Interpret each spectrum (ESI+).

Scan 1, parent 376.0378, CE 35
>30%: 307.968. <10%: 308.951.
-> Tentatively Prochloraz, CCCN(CCOc1c(Cl)cc(Cl)cc1Cl)C(=O)n1ccnc1 (C15H16Cl3N3O2, [M+H]+). A better scan would help confirm this. (p = 0.69). Elutes at 27.9 min.
Candidates for C15H16Cl3N3O2 [M+H]+, with the chance of each: Prochloraz, CCCN(CCOc1c(Cl)cc(Cl)cc1Cl)C(=O)n1ccnc1 (0.69); other (0.31)

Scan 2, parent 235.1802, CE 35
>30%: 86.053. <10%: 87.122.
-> Ion formula probably C14H23N2O+. Much of the strong signal is not assigned to this ion. Elutes at 27.9 min.

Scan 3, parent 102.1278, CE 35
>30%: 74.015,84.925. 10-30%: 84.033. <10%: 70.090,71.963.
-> Ion formula probably C6H16N+. A better scan would help confirm this. Much of the strong signal is not assigned to this ion. Elutes at 25.2 min.

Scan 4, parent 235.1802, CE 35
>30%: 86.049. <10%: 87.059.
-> Ion formula probably C14H23N2O+. (p = 0.67). Elutes at 25.5 min.

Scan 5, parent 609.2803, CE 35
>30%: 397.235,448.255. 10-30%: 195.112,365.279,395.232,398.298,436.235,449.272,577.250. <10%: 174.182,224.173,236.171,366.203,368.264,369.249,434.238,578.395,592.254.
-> Tentatively Reserpine, COC(=O)C1C2CC3c4[nH]c5cc(OC)ccc5c4CCN3CC2CC(OC(=O)c2cc(OC)c(OC)c(OC)c2)C1OC (C33H40N2O9, [M+H]+). A better scan would help confirm this. (p = 0.51). Elutes at 26.1 min.
Candidates for C33H40N2O9 [M+H]+, with the chance of each: Reserpine, COC(=O)C1C2CC3c4[nH]c5cc(OC)ccc5c4CCN3CC2CC(OC(=O)c2cc(OC)c(OC)c(OC)c2)C1OC (0.51); Methoserpidine, COC(=O)C1C2CC3c4[nH]c5ccc(OC)cc5c4CCN3CC2CC(OC(=O)c2cc(OC)c(OC)c(OC)c2)C1OC (0.16); COC(=O)C1C(OC)C(OC(=O)c2cc(OC)c(OC)c(OC)c2)CC2CCN3CCc4c([nH]c5cc(OC)ccc45)C3C21 (0.05); COc1ccc2[nH]c3c(c2c1)CCN1CC2CC(OC(=O)c4cc(OC)c(OC)c(OC)c4)C(OC)C(OC(C)=O)C2CC31 (0.04); other (0.24)
Annotated peaks: 195.112 = C10H15N2O2+; 395.232 = C24H31N2O3+; 436.235 = C23H34NO7+; 577.250 = C32H37N2O8+ (CH4O lost)

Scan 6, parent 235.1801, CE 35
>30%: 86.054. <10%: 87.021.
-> Ion formula probably C14H23N2O+. Much of the strong signal is not assigned to this ion. Elutes at 27.1 min.

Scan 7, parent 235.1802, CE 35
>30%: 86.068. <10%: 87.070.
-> Ion formula probably C14H23N2O+. Much of the strong signal is not assigned to this ion. Elutes at 26.3 min.

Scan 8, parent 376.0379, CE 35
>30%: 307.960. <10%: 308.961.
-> Ion formula probably C15H17Cl3N3O2+. Much of the strong signal is not assigned to this ion. Elutes at 26.3 min.

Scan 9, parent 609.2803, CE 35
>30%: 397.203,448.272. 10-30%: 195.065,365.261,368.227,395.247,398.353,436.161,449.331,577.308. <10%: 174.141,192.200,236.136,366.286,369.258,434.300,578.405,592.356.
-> Tentatively Reserpine, COC(=O)C1C2CC3c4[nH]c5cc(OC)ccc5c4CCN3CC2CC(OC(=O)c2cc(OC)c(OC)c(OC)c2)C1OC (C33H40N2O9, [M+H]+). A better scan would help confirm this. (p = 0.66). Elutes at 27.9 min.
Candidates for C33H40N2O9 [M+H]+, with the chance of each: Reserpine, COC(=O)C1C2CC3c4[nH]c5cc(OC)ccc5c4CCN3CC2CC(OC(=O)c2cc(OC)c(OC)c(OC)c2)C1OC (0.66); Methoserpidine, COC(=O)C1C2CC3c4[nH]c5ccc(OC)cc5c4CCN3CC2CC(OC(=O)c2cc(OC)c(OC)c(OC)c2)C1OC (0.13); COC(=O)C1C(OC)C(OC(=O)c2cc(OC)c(OC)c(OC)c2)CC2CCN3CCc4c([nH]c5cc(OC)ccc45)C3C21 (0.05); COc1ccc2[nH]c3c(c2c1)CCN1CC2CC(OC(=O)c4cc(OC)c(OC)c(OC)c4)C(OC)C(OC(C)=O)C2CC31 (0.03); other (0.13)
Annotated peaks: 195.065 = C10H11O4+; 395.247 = C28H31N2+; 436.161 = C21H26NO9+

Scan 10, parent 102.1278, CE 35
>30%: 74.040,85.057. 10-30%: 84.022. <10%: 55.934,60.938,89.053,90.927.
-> Ion formula probably C6H16N+. Much of the strong signal is not assigned to this ion. Elutes at 26.4 min.

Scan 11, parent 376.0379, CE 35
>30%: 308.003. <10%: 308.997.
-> [M+H]+ of C15H16Cl3N3O2, probably Prochloraz, CCCN(CCOc1c(Cl)cc(Cl)cc1Cl)C(=O)n1ccnc1. A better scan would help confirm this. (p = 0.77). Elutes at 28.5 min.
Candidates for C15H16Cl3N3O2 [M+H]+, with the chance of each: Prochloraz, CCCN(CCOc1c(Cl)cc(Cl)cc1Cl)C(=O)n1ccnc1 (0.77); other (0.23)
Annotated peaks: 308.003 = C12H13Cl3NO2+ (piece *C(=O)N(CCC)CCOc1c(Cl)cc(Cl)cc1Cl); 308.997 = C11H12Cl3N2O2+ (C4H5N lost)

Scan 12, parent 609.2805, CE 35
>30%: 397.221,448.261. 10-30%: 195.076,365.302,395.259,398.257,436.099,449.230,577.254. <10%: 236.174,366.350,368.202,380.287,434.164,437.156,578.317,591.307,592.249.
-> Tentatively Reserpine, COC(=O)C1C2CC3c4[nH]c5cc(OC)ccc5c4CCN3CC2CC(OC(=O)c2cc(OC)c(OC)c(OC)c2)C1OC (C33H40N2O9, [M+H]+). A better scan would help confirm this. (p = 0.51). Elutes at 27.0 min.
Candidates for C33H40N2O9 [M+H]+, with the chance of each: Reserpine, COC(=O)C1C2CC3c4[nH]c5cc(OC)ccc5c4CCN3CC2CC(OC(=O)c2cc(OC)c(OC)c(OC)c2)C1OC (0.51); Methoserpidine, COC(=O)C1C2CC3c4[nH]c5ccc(OC)cc5c4CCN3CC2CC(OC(=O)c2cc(OC)c(OC)c(OC)c2)C1OC (0.18); COC(=O)C1=C(OC)C(OC(=O)c2cc(OC)c(OC)c(OC)c2)CC2CN3CCC4c5ccc(OC)cc5NC4C3CC12 (0.03); COC(=O)C1C2CC3C4N=c5cc(OC)ccc5=C4CCN3CC2CC(OC(=O)c2cc(OC)c(OC)c(OC)c2)C1OC (0.03); other (0.25)
Annotated peaks: 195.076 = C9H11N2O3+; 368.202 = C26H26NO+; 395.259 = C26H35O3+; 436.099 = C23H18NO8+; 448.261 = C32H34NO+; 577.254 = C32H37N2O8+ (CH4O lost)

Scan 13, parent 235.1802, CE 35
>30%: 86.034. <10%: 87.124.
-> Ion formula probably C14H23N2O+. Much of the strong signal is not assigned to this ion. Elutes at 29.3 min.

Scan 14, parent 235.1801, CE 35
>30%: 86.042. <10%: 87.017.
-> Ion formula probably C14H23N2O+. Much of the strong signal is not assigned to this ion. Elutes at 30.1 min.

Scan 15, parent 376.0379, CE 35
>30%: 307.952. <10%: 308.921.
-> Composition C15H17Cl3N3O2+; not identified further. A better scan would help confirm this. Much of the strong signal is not assigned to this ion. Elutes at 25.5 min.

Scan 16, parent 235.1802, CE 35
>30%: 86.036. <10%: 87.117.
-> Ion formula probably C14H23N2O+. Much of the strong signal is not assigned to this ion. Elutes at 28.7 min.

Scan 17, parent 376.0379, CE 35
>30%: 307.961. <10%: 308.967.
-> Composition C15H17Cl3N3O2+; not identified further. A better scan would help confirm this. Much of the strong signal is not assigned to this ion. Elutes at 25.4 min.

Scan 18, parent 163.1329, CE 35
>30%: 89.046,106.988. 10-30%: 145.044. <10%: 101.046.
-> Ion formula probably C8H19O3+. Much of the strong signal is not assigned to this ion. Elutes at 26.1 min.

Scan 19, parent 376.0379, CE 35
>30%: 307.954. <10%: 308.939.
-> Ion formula probably C15H17Cl3N3O2+. A better scan would help confirm this. Much of the strong signal is not assigned to this ion. Elutes at 29.4 min.

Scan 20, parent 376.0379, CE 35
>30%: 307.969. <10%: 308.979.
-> [M+H]+ of C15H16Cl3N3O2, probably Prochloraz, CCCN(CCOc1c(Cl)cc(Cl)cc1Cl)C(=O)n1ccnc1. A better scan would help confirm this. (p = 0.81). Elutes at 25.7 min.
Candidates for C15H16Cl3N3O2 [M+H]+, with the chance of each: Prochloraz, CCCN(CCOc1c(Cl)cc(Cl)cc1Cl)C(=O)n1ccnc1 (0.81); other (0.19)

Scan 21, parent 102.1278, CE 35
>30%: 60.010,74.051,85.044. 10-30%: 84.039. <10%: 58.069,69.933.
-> Ion formula probably C6H16N+. Much of the strong signal is not assigned to this ion. Elutes at 26.0 min.

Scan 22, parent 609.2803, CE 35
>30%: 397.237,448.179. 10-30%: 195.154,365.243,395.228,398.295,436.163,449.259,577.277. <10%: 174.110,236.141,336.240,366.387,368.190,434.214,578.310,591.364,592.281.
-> Tentatively Reserpine, COC(=O)C1C2CC3c4[nH]c5cc(OC)ccc5c4CCN3CC2CC(OC(=O)c2cc(OC)c(OC)c(OC)c2)C1OC (C33H40N2O9, [M+H]+). A better scan would help confirm this. (p = 0.56). Elutes at 28.6 min.
Candidates for C33H40N2O9 [M+H]+, with the chance of each: Reserpine, COC(=O)C1C2CC3c4[nH]c5cc(OC)ccc5c4CCN3CC2CC(OC(=O)c2cc(OC)c(OC)c(OC)c2)C1OC (0.56); Methoserpidine, COC(=O)C1C2CC3c4[nH]c5ccc(OC)cc5c4CCN3CC2CC(OC(=O)c2cc(OC)c(OC)c(OC)c2)C1OC (0.11); other (0.33)
Annotated peaks: 365.243 = C20H33N2O4+; 368.190 = C15H30NO9+; 436.163 = C21H26NO9+; 448.179 = C26H26NO6+; 449.259 = C31H33N2O+

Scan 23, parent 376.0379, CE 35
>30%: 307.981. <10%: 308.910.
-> Ion formula probably C15H17Cl3N3O2+. A better scan would help confirm this. Elutes at 26.3 min.

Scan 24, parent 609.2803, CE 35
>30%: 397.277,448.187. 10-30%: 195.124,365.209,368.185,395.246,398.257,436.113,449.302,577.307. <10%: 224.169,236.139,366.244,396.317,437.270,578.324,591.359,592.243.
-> Tentatively Reserpine, COC(=O)C1C2CC3c4[nH]c5cc(OC)ccc5c4CCN3CC2CC(OC(=O)c2cc(OC)c(OC)c(OC)c2)C1OC (C33H40N2O9, [M+H]+). A better scan would help confirm this. (p = 0.54). Elutes at 25.0 min.
Candidates for C33H40N2O9 [M+H]+, with the chance of each: Reserpine, COC(=O)C1C2CC3c4[nH]c5cc(OC)ccc5c4CCN3CC2CC(OC(=O)c2cc(OC)c(OC)c(OC)c2)C1OC (0.54); Methoserpidine, COC(=O)C1C2CC3c4[nH]c5ccc(OC)cc5c4CCN3CC2CC(OC(=O)c2cc(OC)c(OC)c(OC)c2)C1OC (0.07); other (0.39)
Annotated peaks: 195.124 = C8H19O5+; 366.244 = C24H32NO2+; 368.185 = C22H26NO4+; 449.302 = C30H41O3+

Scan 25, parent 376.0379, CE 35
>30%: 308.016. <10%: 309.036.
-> Tentatively Prochloraz, CCCN(CCOc1c(Cl)cc(Cl)cc1Cl)C(=O)n1ccnc1 (C15H16Cl3N3O2, [M+H]+). Likely class: Phenol ethers. A better scan would help confirm this. (p = 0.69). Elutes at 27.0 min.
Candidates for C15H16Cl3N3O2 [M+H]+, with the chance of each: Prochloraz, CCCN(CCOc1c(Cl)cc(Cl)cc1Cl)C(=O)n1ccnc1 (0.69); other (0.31)

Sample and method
Study organism: Cucurbita maxima
Instrument: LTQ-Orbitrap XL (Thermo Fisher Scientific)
Run details: tissue: fruit; organism: Cucurbita maxima; treatment: raw; isolate: KDRI2022_SE67_CM0001
Study: LC-MS analysis of boiled squash
Repository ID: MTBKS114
